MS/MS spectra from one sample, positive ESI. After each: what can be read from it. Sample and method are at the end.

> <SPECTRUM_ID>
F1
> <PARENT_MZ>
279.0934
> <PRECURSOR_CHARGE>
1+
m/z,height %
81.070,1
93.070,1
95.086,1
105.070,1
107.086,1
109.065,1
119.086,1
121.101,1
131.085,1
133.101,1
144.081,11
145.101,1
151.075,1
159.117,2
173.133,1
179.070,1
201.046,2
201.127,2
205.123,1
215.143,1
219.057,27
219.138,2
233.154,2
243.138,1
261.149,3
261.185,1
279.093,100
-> Ion formula probably C18H16OP+. Elutes at 8.5 min.

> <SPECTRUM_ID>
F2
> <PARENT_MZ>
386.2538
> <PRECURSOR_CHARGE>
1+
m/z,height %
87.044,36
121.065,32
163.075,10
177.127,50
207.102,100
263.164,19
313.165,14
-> Likely Cc1cc(CCC(=O)OCCOCCOCCO)cc(C(C)(C)C)c1O (C20H32O6, [M+NH4]+). Likely class: Benzene and substituted derivatives. Elutes at 8.9 min.
Peak formulas, by exact mass: 87.044 = C4H7O2+; 121.065 = C8H9O+; 163.075 = C10H11O2+; 177.127 = C12H17O+ (piece *Cc1cc(C)c(O)c(C(C)(C)C)c1); 207.102 = C12H15O3+; 313.165 = C16H25O6+ (piece *c1cc(CCC(=O)OCCOCCOCCO)cc(C)c1O)
Candidates for C20H32O6 [M+NH4]+, with the chance of each: Cc1cc(CCC(=O)OCCOCCOCCO)cc(C(C)(C)C)c1O: 0.80; something else: 0.20

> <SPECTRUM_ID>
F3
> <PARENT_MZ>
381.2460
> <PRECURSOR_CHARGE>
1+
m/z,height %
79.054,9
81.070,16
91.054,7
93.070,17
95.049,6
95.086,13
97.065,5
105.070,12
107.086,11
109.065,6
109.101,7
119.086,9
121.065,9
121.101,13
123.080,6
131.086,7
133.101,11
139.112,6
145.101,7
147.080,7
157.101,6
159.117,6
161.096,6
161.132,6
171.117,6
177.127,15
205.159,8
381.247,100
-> Ranked ion formulas (unconfirmed): C22H37O3S+ 0.54. If C22H37O3S+: fragment formulas: 205.159 C14H21O+, 177.127 C12H17O+, 171.117 C13H15+, 161.132 C12H17+, 161.096 C11H13O+, 159.117 C12H15+, 157.101 C12H13+, 147.080 C10H11O+, 145.101 C11H13+, 139.112 C9H15O+, 133.101 C10H13+, 131.086 C10H11+, 123.080 C8H11O+, 121.101 C9H13+, 121.065 C8H9O+, 119.086 C9H11+, 109.101 C8H13+, 109.065 C7H9O+, 107.086 C8H11+, 105.070 C8H9+, 97.065 C6H9O+, 95.086 C7H11+, 95.049 C6H7O+, 93.070 C7H9+, 91.054 C7H7+, 81.070 C6H9+, 79.054 C6H7+. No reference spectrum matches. Elutes at 8.3 min.

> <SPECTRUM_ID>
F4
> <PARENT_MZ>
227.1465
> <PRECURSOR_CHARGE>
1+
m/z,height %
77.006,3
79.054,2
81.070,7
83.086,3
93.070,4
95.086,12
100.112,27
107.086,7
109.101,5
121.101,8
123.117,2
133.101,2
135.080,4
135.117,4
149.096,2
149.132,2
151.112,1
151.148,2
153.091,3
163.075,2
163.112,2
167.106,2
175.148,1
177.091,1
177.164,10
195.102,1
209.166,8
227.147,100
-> Ion C13H23OS+, likely [M+H]+ of C13H22OS; structure open. A better scan would help confirm this. Elutes at 8.7 min.
Peak formulas, by exact mass: 77.006 = C2H5OS+; 79.054 = C6H7+; 81.070 = C6H9+; 83.086 = C6H11+; 93.070 = C7H9+; 95.086 = C7H11+; 107.086 = C8H11+; 109.101 = C8H13+; 121.101 = C9H13+; 123.117 = C9H15+; 133.101 = C10H13+ (C3H10OS lost); 135.080 = C9H11O+ (C4H12S lost); 135.117 = C10H15+ (C3H8OS lost); 149.096 = C10H13O+ (C3H10S lost); 149.132 = C11H17+ (C2H6OS lost); 151.112 = C10H15O+ (C3H8S lost); 151.148 = C11H19+ (C2H4OS lost); 163.112 = C11H15O+ (C2H8S lost); 175.148 = C13H19+ (H4OS lost); 177.164 = C13H21+ (H2OS lost); 227.147 = C13H23OS+ precursor

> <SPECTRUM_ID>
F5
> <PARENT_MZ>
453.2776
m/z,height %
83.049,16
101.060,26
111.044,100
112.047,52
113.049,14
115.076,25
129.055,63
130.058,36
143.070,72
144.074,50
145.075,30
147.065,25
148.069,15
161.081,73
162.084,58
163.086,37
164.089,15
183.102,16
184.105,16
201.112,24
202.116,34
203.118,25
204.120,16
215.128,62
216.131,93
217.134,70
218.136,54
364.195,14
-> Low-mass fragments fit 161.081 C7H13O4+, 147.065 C6H11O4+, 143.070 C7H11O3+, 129.055 C6H9O3+, 115.076 C6H11O2+, 111.044 C6H7O2+, 101.060 C5H9O2+, 83.049 C5H7O+. No confident formula. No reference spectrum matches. Elutes at 8.9 min.

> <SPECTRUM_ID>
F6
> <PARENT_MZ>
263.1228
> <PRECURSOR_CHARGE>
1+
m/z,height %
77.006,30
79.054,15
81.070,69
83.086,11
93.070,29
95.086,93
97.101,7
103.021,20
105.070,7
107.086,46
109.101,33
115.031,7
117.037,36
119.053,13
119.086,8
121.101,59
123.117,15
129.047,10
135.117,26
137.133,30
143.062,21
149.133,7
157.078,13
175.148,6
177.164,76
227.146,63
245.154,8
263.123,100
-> Ion formula probably C13H24ClOS+. Elutes at 8.9 min.
Peak formulas, by exact mass: 77.006 = C2H5OS+; 79.054 = C6H7+; 81.070 = C6H9+; 83.086 = C6H11+; 93.070 = C7H9+; 95.086 = C7H11+; 97.101 = C7H13+; 103.021 = C4H7OS+; 105.070 = C8H9+; 107.086 = C8H11+; 109.101 = C8H13+; 115.031 = C6H8Cl+; 117.037 = C5H9OS+; 119.053 = C5H11OS+; 119.086 = C9H11+; 121.101 = C9H13+; 123.117 = C9H15+; 129.047 = C7H10Cl+; 135.117 = C10H15+; 137.133 = C10H17+; 143.062 = C8H12Cl+; 149.133 = C11H17+; 157.078 = C9H14Cl+; 175.148 = C13H19+ (H5ClOS lost); 177.164 = C13H21+ (H3ClOS lost); 227.146 = C13H23OS+ (HCl lost); 263.123 = C13H24ClOS+ precursor

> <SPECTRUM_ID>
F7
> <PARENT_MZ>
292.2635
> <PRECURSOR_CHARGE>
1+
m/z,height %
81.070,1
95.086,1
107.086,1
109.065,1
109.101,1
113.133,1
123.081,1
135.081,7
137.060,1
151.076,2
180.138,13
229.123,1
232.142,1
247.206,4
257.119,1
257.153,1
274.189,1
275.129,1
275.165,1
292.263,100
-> Ion C19H34NO+, likely [M+H]+ of C19H33NO; structure open. Elutes at 8.6 min.
Peak formulas, by exact mass: 81.070 = C6H9+; 95.086 = C7H11+; 107.086 = C8H11+; 109.065 = C7H9O+; 109.101 = C8H13+; 113.133 = C8H17+; 123.081 = C8H11O+; 135.081 = C9H11O+; 180.138 = C11H18NO+; 247.206 = C17H27O+ (C2H7N lost); 292.263 = C19H34NO+ precursor

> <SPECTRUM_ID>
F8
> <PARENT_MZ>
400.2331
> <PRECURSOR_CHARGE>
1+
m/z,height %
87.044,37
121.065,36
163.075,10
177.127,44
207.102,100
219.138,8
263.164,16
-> Ion C20H34NO7+, likely [M+NH4]+ of C20H30O7; structure open. Elutes at 9.1 min.
Peak formulas, by exact mass: 87.044 = C4H7O2+; 121.065 = C8H9O+; 163.075 = C10H11O2+; 177.127 = C12H17O+; 207.102 = C12H15O3+; 219.138 = C14H19O2+; 263.164 = C16H23O3+
Candidates for C20H30O7 [M+NH4]+, with the chance of each: Cc1cc(CCC(=O)OCCOCCOCC(=O)O)cc(C(C)(C)C)c1O (in silico): 0.10; something else: 0.90

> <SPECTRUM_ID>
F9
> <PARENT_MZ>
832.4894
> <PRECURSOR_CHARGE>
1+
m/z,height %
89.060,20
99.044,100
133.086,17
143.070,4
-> Ion C38H74NO18+, likely [M+NH4]+ of C38H70O18; structure open. Elutes at 8.7 min.
Peak formulas, by exact mass: 89.060 = C4H9O2+; 99.044 = C5H7O2+; 133.086 = C6H13O3+; 143.070 = C7H11O3+

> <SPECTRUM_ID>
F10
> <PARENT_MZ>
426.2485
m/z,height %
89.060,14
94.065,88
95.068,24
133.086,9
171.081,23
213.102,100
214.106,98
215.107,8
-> Ion formula probably C22H36NO7+. Elutes at 8.4 min.

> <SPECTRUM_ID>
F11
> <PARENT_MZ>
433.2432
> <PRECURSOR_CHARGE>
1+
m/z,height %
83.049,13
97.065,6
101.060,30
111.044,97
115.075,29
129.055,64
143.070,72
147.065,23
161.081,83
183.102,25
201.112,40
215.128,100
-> Ion C21H37O9+, likely [M+H]+ of C21H36O9; structure open. Elutes at 8.9 min.
Peak formulas, by exact mass: 83.049 = C5H7O+; 97.065 = C6H9O+; 101.060 = C5H9O2+; 111.044 = C6H7O2+; 115.075 = C6H11O2+; 129.055 = C6H9O3+; 143.070 = C7H11O3+; 147.065 = C6H11O4+; 161.081 = C7H13O4+; 183.102 = C10H15O3+; 201.112 = C10H17O4+; 215.128 = C11H19O4+

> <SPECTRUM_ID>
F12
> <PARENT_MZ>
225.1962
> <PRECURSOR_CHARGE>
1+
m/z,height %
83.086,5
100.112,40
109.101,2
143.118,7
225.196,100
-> Likely Dicyclohexylurea, O=C(NC1CCCCC1)NC1CCCCC1 (C13H24N2O, [M+H]+). Likely class: Organic carbonic acids and derivatives. Elutes at 8.6 min.
Peak formulas, by exact mass: 83.086 = C6H11+ (piece *C1CCCCC1); 100.112 = C6H14N+ (piece *NC1CCCCC1); 109.101 = C8H13+; 143.118 = C7H15N2O+ (piece *NC(=O)NC1CCCCC1); 225.196 = C13H25N2O+ precursor
Candidates for C13H24N2O [M+H]+, with the chance of each: Dicyclohexylurea, O=C(NC1CCCCC1)NC1CCCCC1: 0.71; something else: 0.29

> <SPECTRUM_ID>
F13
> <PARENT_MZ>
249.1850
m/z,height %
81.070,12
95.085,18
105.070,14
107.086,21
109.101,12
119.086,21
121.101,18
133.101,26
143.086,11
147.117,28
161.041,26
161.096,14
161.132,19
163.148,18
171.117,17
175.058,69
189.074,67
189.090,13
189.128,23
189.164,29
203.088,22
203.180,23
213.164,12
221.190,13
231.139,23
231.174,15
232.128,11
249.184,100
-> Composition C16H25O2+; not identified further. Elutes at 9.1 min.
Peak formulas, by exact mass: 81.070 = C6H9+; 95.085 = C7H11+; 105.070 = C8H9+; 107.086 = C8H11+; 109.101 = C8H13+; 119.086 = C9H11+; 121.101 = C9H13+; 133.101 = C10H13+; 147.117 = C11H15+; 161.096 = C11H13O+ (C5H12O lost); 161.132 = C12H17+ (C4H8O2 lost); 163.148 = C12H19+ (C4H6O2 lost); 171.117 = C13H15+ (C3H10O2 lost); 189.128 = C13H17O+ (C3H8O lost); 189.164 = C14H21+ (C2H4O2 lost); 203.180 = C15H23+ (CH2O2 lost); 213.164 = C16H21+ (2 H2O lost); 221.190 = C15H25O+ (CO lost); 231.174 = C16H23O+ (H2O lost); 249.184 = C16H25O2+ precursor

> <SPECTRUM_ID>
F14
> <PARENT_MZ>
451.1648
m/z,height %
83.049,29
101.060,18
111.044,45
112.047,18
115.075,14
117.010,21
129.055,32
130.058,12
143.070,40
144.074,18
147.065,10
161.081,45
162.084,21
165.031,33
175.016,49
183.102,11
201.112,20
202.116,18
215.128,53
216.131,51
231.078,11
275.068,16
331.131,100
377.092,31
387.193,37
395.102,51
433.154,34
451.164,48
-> Neutral losses: H2O to 433.154, C4H8 to 395.102. Low-mass fragments fit 161.081 C7H13O4+, 147.065 C6H11O4+, 143.070 C7H11O3+, 129.055 C6H9O3+, 115.075 C6H11O2+, 111.044 C6H7O2+, 101.060 C5H9O2+, 83.049 C5H7O+. No confident formula. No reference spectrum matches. Elutes at 9.0 min.

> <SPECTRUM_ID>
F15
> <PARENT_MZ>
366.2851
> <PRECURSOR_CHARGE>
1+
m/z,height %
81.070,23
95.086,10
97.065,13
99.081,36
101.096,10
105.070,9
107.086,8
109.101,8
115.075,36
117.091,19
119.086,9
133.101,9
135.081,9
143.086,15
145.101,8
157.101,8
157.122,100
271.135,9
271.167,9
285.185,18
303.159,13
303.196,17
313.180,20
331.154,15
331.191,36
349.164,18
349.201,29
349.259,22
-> Ion C18H40NO6+, likely [M+NH4]+ of C18H36O6; structure open. Elutes at 8.5 min.
Peak formulas, by exact mass: 81.070 = C6H9+; 95.086 = C7H11+; 97.065 = C6H9O+; 99.081 = C6H11O+; 101.096 = C6H13O+; 105.070 = C8H9+; 107.086 = C8H11+; 109.101 = C8H13+; 115.075 = C6H11O2+; 117.091 = C6H13O2+; 119.086 = C9H11+; 133.101 = C10H13+; 135.081 = C9H11O+; 143.086 = C11H11+; 145.101 = C11H13+; 157.101 = C12H13+; 157.122 = C9H17O2+; 349.259 = C18H37O6+ (NH3 lost)

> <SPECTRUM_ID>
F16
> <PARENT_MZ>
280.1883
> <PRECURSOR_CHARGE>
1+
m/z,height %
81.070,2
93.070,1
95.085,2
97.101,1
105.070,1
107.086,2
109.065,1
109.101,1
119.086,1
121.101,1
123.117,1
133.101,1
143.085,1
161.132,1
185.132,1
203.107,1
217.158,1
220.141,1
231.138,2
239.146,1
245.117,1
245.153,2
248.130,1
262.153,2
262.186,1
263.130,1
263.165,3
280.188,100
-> Composition C14H27NNaO3+; not identified further. Another ion of the same compound would help confirm this. Elutes at 9.2 min.
Peak formulas, by exact mass: 81.070 = C6H9+; 93.070 = C7H9+; 95.085 = C7H11+; 97.101 = C7H13+; 105.070 = C8H9+; 107.086 = C8H11+; 109.065 = C7H9O+; 109.101 = C8H13+; 119.086 = C9H11+; 121.101 = C9H13+; 123.117 = C9H15+; 133.101 = C10H13+; 143.085 = C11H11+; 161.132 = C12H17+; 185.132 = C14H17+ (H10NNaO3 lost); 280.188 = C14H27NNaO3+ precursor

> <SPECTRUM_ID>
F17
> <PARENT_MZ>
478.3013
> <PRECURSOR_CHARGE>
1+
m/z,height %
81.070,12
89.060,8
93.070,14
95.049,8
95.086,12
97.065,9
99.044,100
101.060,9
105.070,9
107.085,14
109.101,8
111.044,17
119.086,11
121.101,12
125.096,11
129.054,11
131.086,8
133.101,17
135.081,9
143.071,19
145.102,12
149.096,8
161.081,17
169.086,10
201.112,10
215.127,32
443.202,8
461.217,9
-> Ion formula probably C23H44NO9+. Elutes at 9.0 min.
Peak formulas, by exact mass: 81.070 = C6H9+; 89.060 = C4H9O2+; 93.070 = C7H9+; 95.049 = C6H7O+; 95.086 = C7H11+; 97.065 = C6H9O+; 99.044 = C5H7O2+; 101.060 = C5H9O2+; 105.070 = C8H9+; 107.085 = C8H11+; 109.101 = C8H13+; 111.044 = C6H7O2+; 119.086 = C9H11+; 121.101 = C9H13+; 125.096 = C8H13O+; 129.054 = C6H9O3+; 131.086 = C10H11+; 133.101 = C10H13+; 135.081 = C9H11O+; 143.071 = C7H11O3+; 145.102 = C11H13+; 149.096 = C10H13O+; 161.081 = C7H13O4+; 169.086 = C9H13O3+; 201.112 = C10H17O4+; 215.127 = C11H19O4+

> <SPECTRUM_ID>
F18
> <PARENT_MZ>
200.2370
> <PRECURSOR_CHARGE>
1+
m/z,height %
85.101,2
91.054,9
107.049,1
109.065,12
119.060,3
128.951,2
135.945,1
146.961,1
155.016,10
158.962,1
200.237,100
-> Ion formula probably C13H30N+. Elutes at 8.8 min.

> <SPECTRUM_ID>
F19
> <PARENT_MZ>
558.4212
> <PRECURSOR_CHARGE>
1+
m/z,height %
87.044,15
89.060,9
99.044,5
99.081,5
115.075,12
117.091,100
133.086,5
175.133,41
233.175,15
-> [M+NH4]+ of C27H56O10; best candidate, uncertain: PPG (9), CC(O)COC(C)COC(C)COC(C)COC(C)COC(C)COC(C)COC(C)COC(C)CO. Likely class: Organooxygen compounds. Elutes at 8.6 min.
Peak formulas, by exact mass: 87.044 = C4H7O2+; 89.060 = C4H9O2+; 99.044 = C5H7O2+; 99.081 = C6H11O+; 115.075 = C6H11O2+; 117.091 = C6H13O2+; 133.086 = C6H13O3+; 175.133 = C9H19O3+; 233.175 = C12H25O4+
Candidates for C27H56O10 [M+NH4]+, with the chance of each: PPG (9), CC(O)COC(C)COC(C)COC(C)COC(C)COC(C)COC(C)COC(C)COC(C)CO: 0.65; something else: 0.35

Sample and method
Source given for the study: environmental samples
Mass spectrometer: Q Exactive
Study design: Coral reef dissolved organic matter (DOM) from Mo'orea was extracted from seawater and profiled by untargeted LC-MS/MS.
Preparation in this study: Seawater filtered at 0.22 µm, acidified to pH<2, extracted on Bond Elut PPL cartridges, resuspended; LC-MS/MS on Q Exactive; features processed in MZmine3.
Setting: coral reef, Mo'orea
Material: seawater DOM (PPL extract)
Method: Q Exactive LC-MS/MS, PPL extract
Project: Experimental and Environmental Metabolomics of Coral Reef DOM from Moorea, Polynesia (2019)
